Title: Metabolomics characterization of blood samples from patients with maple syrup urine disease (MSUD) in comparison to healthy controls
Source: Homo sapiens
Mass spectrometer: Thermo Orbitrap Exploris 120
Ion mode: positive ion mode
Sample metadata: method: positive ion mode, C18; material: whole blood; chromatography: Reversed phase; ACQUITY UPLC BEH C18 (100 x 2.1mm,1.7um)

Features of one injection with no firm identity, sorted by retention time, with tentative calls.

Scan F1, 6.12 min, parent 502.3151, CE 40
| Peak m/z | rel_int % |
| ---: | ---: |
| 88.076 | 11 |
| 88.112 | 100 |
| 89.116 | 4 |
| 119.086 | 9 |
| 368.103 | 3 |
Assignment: Tentative composition C29H44NO6+. The call may need more than this one scan.
Fragment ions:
m/z 119.086 C9H11+

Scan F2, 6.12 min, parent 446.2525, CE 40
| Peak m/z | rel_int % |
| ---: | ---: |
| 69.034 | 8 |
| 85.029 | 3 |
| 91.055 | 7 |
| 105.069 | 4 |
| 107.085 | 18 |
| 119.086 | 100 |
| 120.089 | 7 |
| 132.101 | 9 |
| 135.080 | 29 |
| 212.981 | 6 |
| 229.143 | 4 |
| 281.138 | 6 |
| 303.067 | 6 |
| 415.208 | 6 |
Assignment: Ion C25H36NO6+, likely [M+NH4]+ of C25H32O6; structure open.
Fragment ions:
m/z 281.138 C15H21O5+
m/z 135.080 C9H11O+
m/z 119.086 C9H11+
m/z 107.085 C8H11+
m/z 105.069 C8H9+
m/z 91.055 C7H7+
m/z 69.034 C4H5O+
Structure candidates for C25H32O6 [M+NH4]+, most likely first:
Cc1ccc(C2OC(C(O)CO)C3OC(c4ccc(C)c(C)c4)OC(C)C3O2)cc1C 0.13
Cc1ccc(C2OC3COC(c4ccc(C(C)C)cc4)OC3C(C(O)CO)O2)cc1C 0.09
Cc1ccc(C2OCC3OC(c4ccc(C(C)C)cc4)OC(C(O)CO)C3O2)cc1C 0.05
none of these 0.73

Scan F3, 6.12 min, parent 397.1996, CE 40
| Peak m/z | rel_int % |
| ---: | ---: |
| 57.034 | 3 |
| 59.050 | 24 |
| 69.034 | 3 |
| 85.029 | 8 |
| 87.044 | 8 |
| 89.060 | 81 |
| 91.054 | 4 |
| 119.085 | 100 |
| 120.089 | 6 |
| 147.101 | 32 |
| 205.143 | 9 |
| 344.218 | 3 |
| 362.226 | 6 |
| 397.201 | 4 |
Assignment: Tentative composition C24H29O5+. The spectrum may be mixed.
Fragment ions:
m/z 397.201 C24H29O5+ precursor
m/z 205.143 C10H21O4+
m/z 147.101 C7H15O3+
m/z 119.085 C9H11+
m/z 87.044 C4H7O2+
m/z 85.029 C4H5O2+
m/z 59.050 C3H7O+

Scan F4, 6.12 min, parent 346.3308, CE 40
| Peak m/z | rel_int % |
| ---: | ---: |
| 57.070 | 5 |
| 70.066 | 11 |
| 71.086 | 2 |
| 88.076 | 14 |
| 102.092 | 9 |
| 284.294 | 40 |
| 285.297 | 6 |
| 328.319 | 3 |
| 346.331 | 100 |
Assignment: [M+H]+ of C20H43NO3; a weak lead is 2-[2-(2-hydroxyethoxy)ethyl-tetradecylamino]ethanol, CCCCCCCCCCCCCCN(CCO)CCOCCO or something close to it.
Fragment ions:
m/z 346.331 C20H44NO3+ precursor
m/z 284.294 C18H38NO+
m/z 102.092 C5H12NO+
m/z 88.076 C4H10NO+
m/z 71.086 C5H11+
m/z 70.066 C4H8N+
m/z 57.070 C4H9+
Structure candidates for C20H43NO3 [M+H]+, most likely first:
2-[2-(2-hydroxyethoxy)ethyl-tetradecylamino]ethanol, CCCCCCCCCCCCCCN(CCO)CCOCCO 0.54
none of these 0.46

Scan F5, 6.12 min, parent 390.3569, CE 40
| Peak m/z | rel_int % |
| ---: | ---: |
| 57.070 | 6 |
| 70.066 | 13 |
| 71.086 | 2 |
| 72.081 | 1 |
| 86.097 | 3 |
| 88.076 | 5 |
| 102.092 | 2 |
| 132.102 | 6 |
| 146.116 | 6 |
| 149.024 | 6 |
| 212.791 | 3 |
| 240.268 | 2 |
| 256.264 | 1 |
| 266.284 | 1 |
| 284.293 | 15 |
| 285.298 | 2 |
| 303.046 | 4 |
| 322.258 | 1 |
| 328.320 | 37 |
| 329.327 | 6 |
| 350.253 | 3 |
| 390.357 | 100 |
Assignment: Ion formula C22H48NO4+; adduct and structure open.

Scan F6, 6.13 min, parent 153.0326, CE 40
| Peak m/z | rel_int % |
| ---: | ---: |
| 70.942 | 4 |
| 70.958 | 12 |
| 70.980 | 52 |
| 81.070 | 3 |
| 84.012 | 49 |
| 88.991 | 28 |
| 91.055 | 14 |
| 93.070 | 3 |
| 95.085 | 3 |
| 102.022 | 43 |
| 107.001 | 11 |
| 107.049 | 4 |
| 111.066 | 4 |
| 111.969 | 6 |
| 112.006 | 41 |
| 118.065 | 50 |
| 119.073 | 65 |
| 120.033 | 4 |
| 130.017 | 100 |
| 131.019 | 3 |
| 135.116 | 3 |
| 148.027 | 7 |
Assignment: By mass alone: 118.065 C8H8N+, 91.055 C7H7+.

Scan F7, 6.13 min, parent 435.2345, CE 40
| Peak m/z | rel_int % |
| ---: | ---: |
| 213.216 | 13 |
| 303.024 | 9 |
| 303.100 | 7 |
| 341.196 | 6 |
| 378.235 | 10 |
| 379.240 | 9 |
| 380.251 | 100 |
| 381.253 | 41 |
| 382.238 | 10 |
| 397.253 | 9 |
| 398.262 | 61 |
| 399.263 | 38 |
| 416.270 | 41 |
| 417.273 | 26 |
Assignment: Tentative composition C19H40KO8+. This ion alone may not settle the call. The spectrum may be mixed.

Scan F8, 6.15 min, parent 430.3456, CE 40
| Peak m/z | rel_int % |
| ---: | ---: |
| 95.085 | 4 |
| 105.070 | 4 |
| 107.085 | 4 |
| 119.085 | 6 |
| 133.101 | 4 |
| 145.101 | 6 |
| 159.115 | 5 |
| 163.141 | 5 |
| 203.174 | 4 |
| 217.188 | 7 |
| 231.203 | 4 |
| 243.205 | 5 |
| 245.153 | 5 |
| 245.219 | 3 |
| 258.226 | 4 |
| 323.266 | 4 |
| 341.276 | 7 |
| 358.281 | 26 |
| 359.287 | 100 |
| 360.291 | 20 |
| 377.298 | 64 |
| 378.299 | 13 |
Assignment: By mass alone: 145.101 C11H13+, 119.085 C9H11+.

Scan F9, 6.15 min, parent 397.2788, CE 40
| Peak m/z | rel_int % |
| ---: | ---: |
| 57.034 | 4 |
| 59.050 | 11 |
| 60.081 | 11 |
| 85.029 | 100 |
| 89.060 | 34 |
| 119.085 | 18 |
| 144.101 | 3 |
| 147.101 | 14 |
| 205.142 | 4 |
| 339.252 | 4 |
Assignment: Tentative composition C19H41O8+.
Fragment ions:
m/z 147.101 C7H15O3+
m/z 119.085 C9H11+
m/z 89.060 C4H9O2+
m/z 85.029 C4H5O2+
m/z 59.050 C3H7O+
m/z 57.034 C3H5O+
Structure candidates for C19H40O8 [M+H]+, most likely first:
CC(CO)OCC(C)OCC(C)OCC(C)OCC(C)OCCOCCO (in silico) 0.07
COCC(O)COC(C)COC(C)COC(C)COC(C)COC(C)CO 0.05
none of these 0.88

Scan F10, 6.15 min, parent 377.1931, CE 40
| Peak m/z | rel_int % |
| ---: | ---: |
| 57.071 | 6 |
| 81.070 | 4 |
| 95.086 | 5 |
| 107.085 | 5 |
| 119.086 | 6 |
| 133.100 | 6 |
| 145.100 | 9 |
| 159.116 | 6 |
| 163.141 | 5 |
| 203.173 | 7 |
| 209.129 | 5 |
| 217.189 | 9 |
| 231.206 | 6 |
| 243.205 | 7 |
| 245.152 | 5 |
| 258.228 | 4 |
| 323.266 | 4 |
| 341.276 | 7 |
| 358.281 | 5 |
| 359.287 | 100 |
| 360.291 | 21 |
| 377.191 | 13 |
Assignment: Ion formula C16H34KO7+; adduct and structure open. This ion alone may not settle the call. Some main peaks are unassigned, so the spectrum may be mixed. The spectrum may be mixed.

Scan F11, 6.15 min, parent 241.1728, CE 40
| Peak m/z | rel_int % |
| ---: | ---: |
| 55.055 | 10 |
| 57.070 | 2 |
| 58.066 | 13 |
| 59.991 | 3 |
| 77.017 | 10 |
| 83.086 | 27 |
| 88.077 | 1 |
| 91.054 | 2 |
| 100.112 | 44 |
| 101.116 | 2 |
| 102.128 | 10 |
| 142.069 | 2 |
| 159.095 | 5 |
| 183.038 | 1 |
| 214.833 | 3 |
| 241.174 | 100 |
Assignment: [M+H]+ of C13H24N2S, probably N,N'-Dicyclohexylthiourea, S=C(NC1CCCCC1)NC1CCCCC1.
Fragment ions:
m/z 241.174 C13H25N2S+ precursor
m/z 159.095 C7H15N2S+
m/z 142.069 C7H12NS+
m/z 102.128 C6H16N+
m/z 100.112 C6H14N+
m/z 83.086 C6H11+
m/z 59.991 CH2NS+
m/z 58.066 C3H8N+
m/z 57.070 C4H9+
m/z 55.055 C4H7+
Structure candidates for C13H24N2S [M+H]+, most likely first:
N,N'-Dicyclohexylthiourea, S=C(NC1CCCCC1)NC1CCCCC1 0.89
none of these 0.11

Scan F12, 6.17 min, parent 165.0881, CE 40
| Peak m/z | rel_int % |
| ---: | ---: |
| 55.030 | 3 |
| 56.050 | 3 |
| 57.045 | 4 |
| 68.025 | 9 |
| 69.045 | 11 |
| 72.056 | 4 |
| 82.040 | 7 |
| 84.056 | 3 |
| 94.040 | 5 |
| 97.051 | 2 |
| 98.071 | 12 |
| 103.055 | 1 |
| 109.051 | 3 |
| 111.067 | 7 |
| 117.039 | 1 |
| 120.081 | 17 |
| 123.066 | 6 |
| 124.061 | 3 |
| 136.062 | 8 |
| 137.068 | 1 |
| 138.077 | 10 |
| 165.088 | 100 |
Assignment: Tentative composition C6H9N6+. The call may need more than this one scan.
Fragment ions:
m/z 165.088 C6H9N6+ precursor
m/z 138.077 C5H8N5+
m/z 136.062 C5H6N5+
m/z 123.066 C5H7N4+
m/z 111.067 C4H7N4+
m/z 109.051 C4H5N4+
m/z 98.071 C4H8N3+
m/z 94.040 C4H4N3+
m/z 84.056 C3H6N3+
m/z 82.040 C3H4N3+
m/z 69.045 C3H5N2+
m/z 57.045 C2H5N2+
m/z 56.050 C3H6N+
m/z 55.030 C2H3N2+

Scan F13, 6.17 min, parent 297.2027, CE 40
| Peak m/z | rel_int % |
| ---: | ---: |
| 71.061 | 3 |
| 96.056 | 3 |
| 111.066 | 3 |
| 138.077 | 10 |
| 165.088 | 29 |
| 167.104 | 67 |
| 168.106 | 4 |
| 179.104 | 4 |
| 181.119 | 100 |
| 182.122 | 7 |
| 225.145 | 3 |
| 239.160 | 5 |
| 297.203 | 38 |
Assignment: Candidate ion formulas, none certain: C13H25N6O2+ (score 0.46, explains 73%). By mass alone: 138.077 C5H8N5+.

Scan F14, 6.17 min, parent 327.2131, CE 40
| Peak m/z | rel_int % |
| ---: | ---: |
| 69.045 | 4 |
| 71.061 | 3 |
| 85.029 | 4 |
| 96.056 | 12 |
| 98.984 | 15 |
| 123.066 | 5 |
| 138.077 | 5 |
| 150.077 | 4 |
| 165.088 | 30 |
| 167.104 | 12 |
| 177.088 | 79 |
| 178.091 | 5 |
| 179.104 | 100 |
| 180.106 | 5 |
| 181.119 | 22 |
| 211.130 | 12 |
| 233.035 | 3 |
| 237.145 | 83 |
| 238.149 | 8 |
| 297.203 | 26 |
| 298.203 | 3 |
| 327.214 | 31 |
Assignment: Candidate ion formulas, none certain: C14H27N6O3+ (score 0.27, explains 81%). Precursor loses CH2O to 297.203. By mass alone: 138.077 C5H8N5+, 96.056 C4H6N3+.

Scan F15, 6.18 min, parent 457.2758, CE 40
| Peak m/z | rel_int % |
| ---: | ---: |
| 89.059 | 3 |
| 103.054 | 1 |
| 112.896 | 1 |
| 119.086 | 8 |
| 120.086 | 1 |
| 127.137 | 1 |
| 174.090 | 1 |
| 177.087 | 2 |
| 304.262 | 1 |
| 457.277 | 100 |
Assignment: By mass alone: 119.086 C9H11+, 103.054 C8H7+, 89.059 C4H9O2+. Possible markers: 89.059 (polyethylene glycol unit).

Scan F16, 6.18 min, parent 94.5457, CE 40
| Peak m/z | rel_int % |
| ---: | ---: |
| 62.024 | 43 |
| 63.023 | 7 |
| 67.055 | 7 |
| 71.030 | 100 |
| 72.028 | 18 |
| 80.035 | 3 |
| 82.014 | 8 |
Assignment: Unassigned. The spectrum may be mixed.

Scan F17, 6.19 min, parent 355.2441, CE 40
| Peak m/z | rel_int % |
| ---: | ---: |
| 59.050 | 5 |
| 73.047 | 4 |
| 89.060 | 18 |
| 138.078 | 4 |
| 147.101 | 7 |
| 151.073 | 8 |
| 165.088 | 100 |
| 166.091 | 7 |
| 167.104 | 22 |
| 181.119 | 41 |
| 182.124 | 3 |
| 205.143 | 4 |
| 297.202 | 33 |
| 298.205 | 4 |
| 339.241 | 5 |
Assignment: By mass alone: 89.060 C4H9O2+. Possible markers: 89.060 (polyethylene glycol unit).

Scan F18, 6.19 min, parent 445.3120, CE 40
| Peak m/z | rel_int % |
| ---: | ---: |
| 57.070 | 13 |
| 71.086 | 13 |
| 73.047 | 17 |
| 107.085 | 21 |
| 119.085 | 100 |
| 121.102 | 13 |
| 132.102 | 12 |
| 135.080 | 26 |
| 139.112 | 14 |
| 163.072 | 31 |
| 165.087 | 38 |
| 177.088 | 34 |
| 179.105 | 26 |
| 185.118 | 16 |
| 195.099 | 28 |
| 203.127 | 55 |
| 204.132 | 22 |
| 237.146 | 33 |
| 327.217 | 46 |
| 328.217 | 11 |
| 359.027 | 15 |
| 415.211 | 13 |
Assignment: By mass alone: 139.112 C9H15O+, 135.080 C9H11O+, 132.102 C6H14NO2+, 119.085 C9H11+, 107.085 C8H11+, 71.086 C5H11+, 57.070 C4H9+.

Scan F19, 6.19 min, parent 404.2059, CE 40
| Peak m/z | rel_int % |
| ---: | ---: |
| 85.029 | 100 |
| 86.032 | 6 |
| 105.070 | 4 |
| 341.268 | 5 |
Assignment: Tentative composition C22H30NO6+.
Fragment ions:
m/z 85.029 C4H5O2+
Structure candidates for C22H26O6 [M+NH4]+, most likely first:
Tofogliflozin, CCc1ccc(Cc2ccc3c(c2)C2(OC3)OC(CO)C(O)C(O)C2O)cc1 0.30
Cc1ccc(C2OC3COC(c4ccc(C)cc4)OC3C(C(O)CO)O2)cc1 0.03
none of these 0.67

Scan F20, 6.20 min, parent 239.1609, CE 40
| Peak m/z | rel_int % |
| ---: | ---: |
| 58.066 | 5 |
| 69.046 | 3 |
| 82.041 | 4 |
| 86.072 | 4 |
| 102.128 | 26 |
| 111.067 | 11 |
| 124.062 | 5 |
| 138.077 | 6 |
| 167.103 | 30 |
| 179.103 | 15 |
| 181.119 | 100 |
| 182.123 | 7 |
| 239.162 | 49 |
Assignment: Candidate ion formulas, none certain: C10H19N6O+ (score 0.48, explains 77%). By mass alone: 138.077 C5H8N5+, 111.067 C4H7N4+, 102.128 C6H16N+, 58.066 C3H8N+.

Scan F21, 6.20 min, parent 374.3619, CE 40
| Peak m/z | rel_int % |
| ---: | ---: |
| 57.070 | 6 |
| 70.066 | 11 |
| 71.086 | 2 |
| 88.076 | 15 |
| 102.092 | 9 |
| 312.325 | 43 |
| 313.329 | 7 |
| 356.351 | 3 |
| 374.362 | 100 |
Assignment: [M+H]+ of C22H47NO3; a weak lead is 2-[hexadecyl-[2-(2-hydroxyethoxy)ethyl]amino]ethanol, CCCCCCCCCCCCCCCCN(CCO)CCOCCO or something close to it.
Fragment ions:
m/z 374.362 C22H48NO3+ precursor
m/z 356.351 C22H46NO2+
m/z 312.325 C20H42NO+
m/z 102.092 C5H12NO+
m/z 88.076 C4H10NO+
m/z 71.086 C5H11+
m/z 70.066 C4H8N+
m/z 57.070 C4H9+
Structure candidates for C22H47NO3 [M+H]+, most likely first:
2-[hexadecyl-[2-(2-hydroxyethoxy)ethyl]amino]ethanol, CCCCCCCCCCCCCCCCN(CCO)CCOCCO 0.62
none of these 0.38

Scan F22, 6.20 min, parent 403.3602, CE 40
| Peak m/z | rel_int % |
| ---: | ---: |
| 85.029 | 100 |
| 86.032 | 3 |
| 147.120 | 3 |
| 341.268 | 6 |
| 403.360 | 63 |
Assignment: Candidate ion formulas, none certain: C24H51O2S+ (score 0.08, explains 81%). By mass alone: 85.029 C4H5O2+.
